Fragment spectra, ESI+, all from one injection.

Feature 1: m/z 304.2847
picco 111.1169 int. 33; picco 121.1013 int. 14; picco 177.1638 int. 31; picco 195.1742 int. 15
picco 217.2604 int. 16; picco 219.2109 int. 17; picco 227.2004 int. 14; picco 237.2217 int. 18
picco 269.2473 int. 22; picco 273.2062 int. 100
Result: Tentative composition C17H38NO3+. The call may need more than this one scan. Eluted at 23.8 min.

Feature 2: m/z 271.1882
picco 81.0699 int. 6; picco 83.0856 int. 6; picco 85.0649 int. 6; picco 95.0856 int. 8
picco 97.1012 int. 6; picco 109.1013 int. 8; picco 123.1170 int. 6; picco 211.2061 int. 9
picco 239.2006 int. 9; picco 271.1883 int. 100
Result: Tentative composition C13H28NaO4+. Another ion of the same compound would help confirm this. Eluted at 23.8 min.
Assigned peaks: 81.0699: C6H9+ | 83.0856: C6H11+ | 85.0649: C5H9O+ | 95.0856: C7H11+ | 97.1012: C7H13+ | 109.1013: C8H13+ | 123.1170: C9H15+ | 271.1883: C13H28NaO4+ (precursor)

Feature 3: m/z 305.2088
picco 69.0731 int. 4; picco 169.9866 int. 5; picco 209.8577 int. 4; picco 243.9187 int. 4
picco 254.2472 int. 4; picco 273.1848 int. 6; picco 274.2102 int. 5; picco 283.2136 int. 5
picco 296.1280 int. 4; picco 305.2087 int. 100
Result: Composition C17H30NaO3+; not identified further. Another ion of the same compound would help confirm this. Eluted at 23.8 min.

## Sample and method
Source given for the study: environmental samples
Method: laboratory 24
Material: algae extract 15% in marine DOM
Extract: PPL solid-phase extraction
Title: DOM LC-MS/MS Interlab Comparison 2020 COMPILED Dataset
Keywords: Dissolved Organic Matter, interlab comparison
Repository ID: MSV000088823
